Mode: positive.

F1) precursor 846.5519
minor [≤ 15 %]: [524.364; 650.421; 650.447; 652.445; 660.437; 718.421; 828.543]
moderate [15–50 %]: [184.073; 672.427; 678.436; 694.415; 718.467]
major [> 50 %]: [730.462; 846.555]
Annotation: Mass differences fit H2O to 828.543. Best ion formula, uncertain: C44H81NO12P+. Elutes at 2.2 min.

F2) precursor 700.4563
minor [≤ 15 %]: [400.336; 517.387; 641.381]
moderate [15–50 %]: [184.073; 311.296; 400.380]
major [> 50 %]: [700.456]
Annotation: Mass differences fit C3H9N to 641.381. Tentative formulas, best first: C37H67NO9P+, score 0.36. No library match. Elutes at 3.1 min.

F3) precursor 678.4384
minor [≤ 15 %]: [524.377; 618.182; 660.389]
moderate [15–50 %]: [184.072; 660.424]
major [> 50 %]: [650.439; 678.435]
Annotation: Tentative formulas, best first: C41H60NO7+, score 0.83. If right, neutral C41H59NO7, [M+H]+. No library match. Elutes at 2.2 min.

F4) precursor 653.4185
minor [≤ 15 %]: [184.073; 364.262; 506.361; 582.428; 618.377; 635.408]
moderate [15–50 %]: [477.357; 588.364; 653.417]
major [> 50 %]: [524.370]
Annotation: Tentative formulas, best first: C33H62KN2O8+, score 0.16. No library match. Elutes at 2.4 min.

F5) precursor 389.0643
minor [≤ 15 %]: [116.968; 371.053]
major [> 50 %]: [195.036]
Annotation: The ion at 195.036 would be the monomer if this is a proton-bound dimer. Mass differences fit H2O to 371.053. Formula: undetermined. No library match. Elutes at 3.2 min.

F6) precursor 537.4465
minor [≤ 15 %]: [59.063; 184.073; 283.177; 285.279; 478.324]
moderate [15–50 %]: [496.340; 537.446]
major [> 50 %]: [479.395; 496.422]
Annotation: Best ion formula, uncertain: C28H61N2O7+. Another ion of the same compound would help confirm this. Elutes at 2.6 min.

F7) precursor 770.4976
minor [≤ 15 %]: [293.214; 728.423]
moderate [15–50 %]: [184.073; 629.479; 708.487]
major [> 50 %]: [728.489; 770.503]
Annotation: Mass differences fit C2H2O to 728.489, C2H8NO4P to 629.479. Best ion formula, uncertain: C41H73NO10P+. A better scan would help confirm this. Elutes at 3.5 min.

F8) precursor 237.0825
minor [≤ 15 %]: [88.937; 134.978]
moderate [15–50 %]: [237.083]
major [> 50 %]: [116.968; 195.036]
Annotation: Reads as calcium adduct ion (CaC8H21O3S+). Elutes at 3.1 min.

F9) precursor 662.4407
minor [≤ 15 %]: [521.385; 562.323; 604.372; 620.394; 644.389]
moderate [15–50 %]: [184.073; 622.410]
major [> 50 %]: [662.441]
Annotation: Mass differences fit C3H6 to 620.394. A weak lead: PS 28:0, C34H66NO10P, [M+H-H2O]+. A better scan would help confirm this. Elutes at 2.3 min.

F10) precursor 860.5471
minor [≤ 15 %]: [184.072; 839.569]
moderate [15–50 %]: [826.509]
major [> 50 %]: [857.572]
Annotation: Best ion formula, uncertain: C46H80NNaO10P+. Another ion of the same compound would help confirm this. Elutes at 3.8 min.

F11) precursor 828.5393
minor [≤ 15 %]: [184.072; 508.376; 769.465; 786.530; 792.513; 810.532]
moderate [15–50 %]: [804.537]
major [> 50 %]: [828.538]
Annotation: Mass differences fit H2O to 810.532, C2H2O to 786.530. Best ion formula, uncertain: C44H79NO11P+. Elutes at 2.8 min.

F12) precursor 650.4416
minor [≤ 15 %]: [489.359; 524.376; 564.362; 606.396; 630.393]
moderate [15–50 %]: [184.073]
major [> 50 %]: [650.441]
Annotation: Probably PC 25:1;O, C33H64NO9P, as [M+H]+. Elutes at 2.2 min.

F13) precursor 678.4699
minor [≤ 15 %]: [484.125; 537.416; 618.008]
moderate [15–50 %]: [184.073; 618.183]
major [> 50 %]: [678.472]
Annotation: A weak lead: PC 27:1;O, C35H68NO9P, [M+H]+. Elutes at 3.4 min.

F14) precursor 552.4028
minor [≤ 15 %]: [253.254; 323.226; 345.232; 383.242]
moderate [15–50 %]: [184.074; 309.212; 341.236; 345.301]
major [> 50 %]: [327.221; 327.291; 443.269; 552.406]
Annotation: Best ion formula, uncertain: C28H59NO7P+. A better scan would help confirm this. Elutes at 3.2 min.

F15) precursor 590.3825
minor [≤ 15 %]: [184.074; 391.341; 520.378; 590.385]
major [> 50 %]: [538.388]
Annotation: Best ion formula, uncertain: C30H57NO8P+. Elutes at 2.7 min.

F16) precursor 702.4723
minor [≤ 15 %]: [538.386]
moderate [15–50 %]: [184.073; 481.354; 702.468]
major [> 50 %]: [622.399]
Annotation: Best ion formula, uncertain: C37H69NO9P+. Elutes at 2.7 min.

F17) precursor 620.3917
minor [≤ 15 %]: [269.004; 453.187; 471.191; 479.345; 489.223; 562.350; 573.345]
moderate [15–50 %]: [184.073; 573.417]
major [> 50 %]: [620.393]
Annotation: Best ion formula, uncertain: C31H59NO9P+. Elutes at 2.3 min.

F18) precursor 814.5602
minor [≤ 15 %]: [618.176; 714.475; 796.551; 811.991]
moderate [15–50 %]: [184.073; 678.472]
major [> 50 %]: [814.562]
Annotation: Mass differences fit H2O to 796.551. Best ion formula, uncertain: C44H81NO10P+. Elutes at 3.2 min.

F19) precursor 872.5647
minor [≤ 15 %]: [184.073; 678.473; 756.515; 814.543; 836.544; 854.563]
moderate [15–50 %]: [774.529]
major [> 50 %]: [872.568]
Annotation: Best ion formula, uncertain: C46H83NO12P+. Elutes at 3.4 min.
Possible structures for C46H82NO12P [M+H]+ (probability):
CCC=CCC(O)C=CC1OC(O)CC(O)C1CC=CCCCC(=O)OC(COC(=O)CCCCCCCC=CCCCCCCCC)COP(=O)([O-])OCC[N+](C)(C)C, p=12%
CCCCCCCCC=CCCCCCCCC(=O)OCC(COP(=O)([O-])OCC[N+](C)(C)C)OC(=O)CCCC=CCC1C2CC(OO2)C1C=CC(CCCCC)OO, p=9%
CCC=CCC(C=CC1C2CC(OO2)C1CC=CCCCC(=O)OC(COC(=O)CCCCCCCCCCCCCCCCC)COP(=O)([O-])OCC[N+](C)(C)C)OO, p=3%
CCCCCC=CCC=CCCCCCCCC(=O)OC(COC(=O)CCCCC(=O)CC1C(O)CC(O)C1C=CC(O)CCCCC)COP(=O)([O-])OCC[N+](C)(C)C, p=3%
none of these, p=73%

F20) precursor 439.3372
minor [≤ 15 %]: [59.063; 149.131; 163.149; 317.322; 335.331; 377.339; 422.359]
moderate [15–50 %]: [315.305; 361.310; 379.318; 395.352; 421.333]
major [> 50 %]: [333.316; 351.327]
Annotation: Mass differences fit C2H4O2 to 379.318. Small ions: 163.149 C12H19+. Formula: undetermined. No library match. Elutes at 3.9 min.

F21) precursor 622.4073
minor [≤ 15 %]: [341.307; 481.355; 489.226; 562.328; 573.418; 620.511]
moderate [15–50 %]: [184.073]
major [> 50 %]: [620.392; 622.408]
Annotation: Best ion formula, uncertain: C31H61NO9P+. Elutes at 2.3 min.

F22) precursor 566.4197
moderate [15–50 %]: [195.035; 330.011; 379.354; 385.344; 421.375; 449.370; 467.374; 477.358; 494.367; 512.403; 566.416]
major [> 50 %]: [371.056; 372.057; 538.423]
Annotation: Mass differences fit CO to 538.423. Best ion formula, uncertain: C29H61NO7P+. Elutes at 3.8 min.

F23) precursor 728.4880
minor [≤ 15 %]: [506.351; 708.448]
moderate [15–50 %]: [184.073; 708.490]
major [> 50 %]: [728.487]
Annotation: Probably PS O-33:4, C39H70NO9P, as [M+H]+. Elutes at 3.5 min.

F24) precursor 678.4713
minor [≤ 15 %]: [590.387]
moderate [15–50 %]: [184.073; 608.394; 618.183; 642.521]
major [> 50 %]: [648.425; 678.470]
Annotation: Best ion formula, uncertain: C35H69NO9P+. Likely class: Glycerophospholipids. Elutes at 2.8 min.

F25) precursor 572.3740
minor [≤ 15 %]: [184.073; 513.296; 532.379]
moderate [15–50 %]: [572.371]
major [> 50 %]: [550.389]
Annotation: Ion formula C28H56NNaO7P+; adduct and structure open. Some main peaks are unassigned, so the spectrum may be mixed. Elutes at 2.5 min.

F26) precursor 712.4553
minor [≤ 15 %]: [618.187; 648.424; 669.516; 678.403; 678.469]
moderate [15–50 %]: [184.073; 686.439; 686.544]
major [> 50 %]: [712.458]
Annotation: Best ion formula, uncertain: C38H67NO9P+. Elutes at 2.8 min.

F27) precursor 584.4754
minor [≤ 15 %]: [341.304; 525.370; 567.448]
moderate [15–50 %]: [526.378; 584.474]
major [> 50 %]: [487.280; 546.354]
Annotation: Ion formula C30H66NO9+; adduct and structure open. A better scan would help confirm this. Some main peaks are unassigned, so the spectrum may be mixed. Elutes at 2.5 min.

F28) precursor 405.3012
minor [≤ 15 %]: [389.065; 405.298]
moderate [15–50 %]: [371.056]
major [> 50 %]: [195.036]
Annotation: Best ion formula, uncertain: C25H41O4+. A better scan would help confirm this. Some main peaks are unassigned, so the spectrum may be mixed. Elutes at 2.3 min.

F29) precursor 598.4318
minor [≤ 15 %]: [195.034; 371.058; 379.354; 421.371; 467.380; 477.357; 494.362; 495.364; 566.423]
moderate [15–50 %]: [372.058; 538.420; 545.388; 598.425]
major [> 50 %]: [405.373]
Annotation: Ion C33H60NO8+, likely [M+NH4]+ of C33H56O8; structure open. A better scan would help confirm this. Elutes at 3.8 min.
Possible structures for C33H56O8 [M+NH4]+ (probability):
CCCCCCCCCCCCCCCCCCCCCc1cc(O)cc(OC2OC(C(=O)O)C(O)C(O)C2O)c1 (in silico), p=17%
none of these, p=83%

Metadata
Organism or sample type: Rattus norvegicus
Study design: Rats received bilateral rotator cuff tears of the supraspinatus muscle. Muscle lipidomes were profiled at 0, 10, 30 and 60 days after surgery to follow changes over time.
Preparation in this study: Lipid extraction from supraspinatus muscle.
Material: supraspinatus muscle
Health: rotator cuff tear
Time: 30 days after surgery
Setting: right shoulder
Title: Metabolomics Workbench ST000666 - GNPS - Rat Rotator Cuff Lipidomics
